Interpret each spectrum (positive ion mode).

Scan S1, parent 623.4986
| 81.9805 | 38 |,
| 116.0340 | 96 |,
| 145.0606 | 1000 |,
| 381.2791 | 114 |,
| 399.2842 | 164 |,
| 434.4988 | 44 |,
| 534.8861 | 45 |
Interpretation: Fragments with one fitting formula: 145.0606 C5H9N2O3+, 116.0340 C4H6NO3+. Formula candidates: C36H67N2O6+ (64% of fragment height). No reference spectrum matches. Elutes at 9.8 min.

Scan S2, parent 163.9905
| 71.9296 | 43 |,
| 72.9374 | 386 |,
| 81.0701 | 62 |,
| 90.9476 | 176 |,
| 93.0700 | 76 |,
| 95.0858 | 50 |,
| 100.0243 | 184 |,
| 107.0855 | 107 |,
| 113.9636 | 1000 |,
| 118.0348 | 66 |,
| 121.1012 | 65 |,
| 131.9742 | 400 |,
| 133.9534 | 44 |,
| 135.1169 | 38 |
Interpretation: Likely inorganic or metal-containing ion. Elutes at 7.4 min.

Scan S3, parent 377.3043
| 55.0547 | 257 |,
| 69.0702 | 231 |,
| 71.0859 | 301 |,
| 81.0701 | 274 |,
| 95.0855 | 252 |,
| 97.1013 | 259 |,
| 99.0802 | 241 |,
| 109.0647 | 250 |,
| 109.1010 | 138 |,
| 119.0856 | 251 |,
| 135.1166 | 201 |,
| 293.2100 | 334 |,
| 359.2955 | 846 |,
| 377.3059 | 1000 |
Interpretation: The ion is C24H41O3+. Elutes at 7.1 min.
Peak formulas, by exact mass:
- m/z 55.0547 C4H7+
- m/z 69.0702 C5H9+
- m/z 71.0859 C5H11+
- m/z 81.0701 C6H9+
- m/z 95.0855 C7H11+
- m/z 97.1013 C7H13+
- m/z 99.0802 C6H11O+
- m/z 109.0647 C7H9O+
- m/z 109.1010 C8H13+
- m/z 119.0856 C9H11+
- m/z 135.1166 C10H15+
- m/z 293.2100 C18H29O3+ (loss of C6H12)
- m/z 377.3059 precursor

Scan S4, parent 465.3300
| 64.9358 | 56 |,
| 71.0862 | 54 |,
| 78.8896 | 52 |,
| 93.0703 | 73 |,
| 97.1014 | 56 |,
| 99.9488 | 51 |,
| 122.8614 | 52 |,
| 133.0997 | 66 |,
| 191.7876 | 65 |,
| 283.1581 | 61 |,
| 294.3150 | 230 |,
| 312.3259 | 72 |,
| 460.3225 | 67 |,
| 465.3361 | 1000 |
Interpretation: Fragments with one fitting formula: 97.1014 C7H13+, 93.0703 C7H9+. Formula: undetermined. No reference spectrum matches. Elutes at 7.1 min.

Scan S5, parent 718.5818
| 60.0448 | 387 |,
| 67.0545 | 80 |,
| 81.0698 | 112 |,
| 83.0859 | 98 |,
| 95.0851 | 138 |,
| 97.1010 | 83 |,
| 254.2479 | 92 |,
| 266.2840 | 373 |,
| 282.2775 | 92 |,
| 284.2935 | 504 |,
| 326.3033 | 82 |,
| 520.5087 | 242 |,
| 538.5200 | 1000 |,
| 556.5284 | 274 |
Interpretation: Tentatively the lipid HexCer 34:0;O3 (C40H79NO9, [M+H]+). Elutes at 9.4 min.
Peak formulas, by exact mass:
- m/z 60.0448 C2H6NO+
- m/z 67.0545 C5H7+
- m/z 81.0698 C6H9+
- m/z 83.0859 C6H11+
- m/z 95.0851 C7H11+
- m/z 97.1010 C7H13+
- m/z 254.2479 C16H32NO+
- m/z 266.2840 C18H36N+
- m/z 284.2935 C18H38NO+
- m/z 520.5087 C34H66NO2+
- m/z 538.5200 C34H68NO3+
- m/z 556.5284 C34H70NO4+

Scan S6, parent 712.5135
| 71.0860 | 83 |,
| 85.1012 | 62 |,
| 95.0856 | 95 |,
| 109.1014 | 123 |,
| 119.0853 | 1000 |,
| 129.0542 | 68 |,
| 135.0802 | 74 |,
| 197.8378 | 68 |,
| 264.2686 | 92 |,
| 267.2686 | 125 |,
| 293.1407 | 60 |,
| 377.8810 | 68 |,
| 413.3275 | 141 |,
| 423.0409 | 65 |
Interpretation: Formula candidates: C43H70NO7+ (77% of fragment height). The first would be C43H69NO7 as [M+H]+. If C43H70NO7+: main product ions: 267.2686 C18H35O+, 264.2686 C18H34N+, 135.0802 C9H11O+, 129.0542 C6H9O3+, 119.0853 C9H11+, 109.1014 C8H13+, 95.0856 C7H11+, 85.1012 C6H13+, 71.0860 C5H11+. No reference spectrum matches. Elutes at 9.8 min.

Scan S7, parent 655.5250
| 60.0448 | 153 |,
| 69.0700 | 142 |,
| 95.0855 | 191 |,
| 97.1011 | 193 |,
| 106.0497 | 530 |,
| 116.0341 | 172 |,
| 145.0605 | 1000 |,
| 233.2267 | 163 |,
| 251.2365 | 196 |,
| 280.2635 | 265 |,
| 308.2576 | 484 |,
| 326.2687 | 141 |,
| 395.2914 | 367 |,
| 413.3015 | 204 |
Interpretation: Likely formula C37H70N2O7 ([M+H]+, ion C37H71N2O7+). Elutes at 9.9 min.
Ranked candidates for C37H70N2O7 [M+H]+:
- CC(C)CCCCCCCCCCCC(=O)OC(CCCCCCCCCCCC(C)C)CC(=O)NCC(=O)NC(CO)C(=O)O: 0.30
- NAGlySer 15:0/17:0, CCCCCCCCCCCCCCC(=O)OC(CCCCCCCC)CCCCCCCC(=O)NCC(=O)NC(CO)C(=O)O: 0.03
- something else: 0.67
Peak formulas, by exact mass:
- m/z 60.0448 C2H6NO+
- m/z 69.0700 C5H9+
- m/z 95.0855 C7H11+
- m/z 97.1011 C7H13+
- m/z 106.0497 C3H8NO3+
- m/z 116.0341 C4H6NO3+
- m/z 145.0605 C5H9N2O3+
- m/z 233.2267 C17H29+
- m/z 251.2365 C17H31O+
- m/z 280.2635 C18H34NO+
- m/z 308.2576 C19H34NO2+
- m/z 326.2687 C19H36NO3+
- m/z 395.2914 C22H39N2O4+
- m/z 413.3015 C22H41N2O5+

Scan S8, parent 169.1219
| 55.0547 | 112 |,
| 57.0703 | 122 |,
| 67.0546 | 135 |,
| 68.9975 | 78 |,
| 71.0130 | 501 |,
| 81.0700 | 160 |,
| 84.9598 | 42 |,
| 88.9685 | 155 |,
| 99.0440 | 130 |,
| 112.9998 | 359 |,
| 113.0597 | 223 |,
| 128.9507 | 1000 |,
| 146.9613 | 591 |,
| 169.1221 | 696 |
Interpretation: Likely formula C10H16O2 ([M+H]+, ion C10H17O2+). Elutes at 6.8 min.

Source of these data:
Sample origin: Mus musculus
Mass spectrometer: Q Exactive
Preparation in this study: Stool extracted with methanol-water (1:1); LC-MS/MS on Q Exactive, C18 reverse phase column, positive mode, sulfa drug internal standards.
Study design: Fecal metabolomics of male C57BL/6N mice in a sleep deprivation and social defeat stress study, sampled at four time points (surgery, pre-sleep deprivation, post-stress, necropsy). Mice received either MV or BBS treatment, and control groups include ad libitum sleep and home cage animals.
Material: stool
Strain: C57BL/6N
Time: post stress
Sleep: ad libitum
Latitude and longitude as deposited: 42.06 N, 87.67 W
Extract: methanol-water (1:1)
Method: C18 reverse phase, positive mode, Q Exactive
Treatment: MV
Data set: ONR Primary - Stool
Keywords: sleep, GNPS, ONR, Stool, Metabolomics
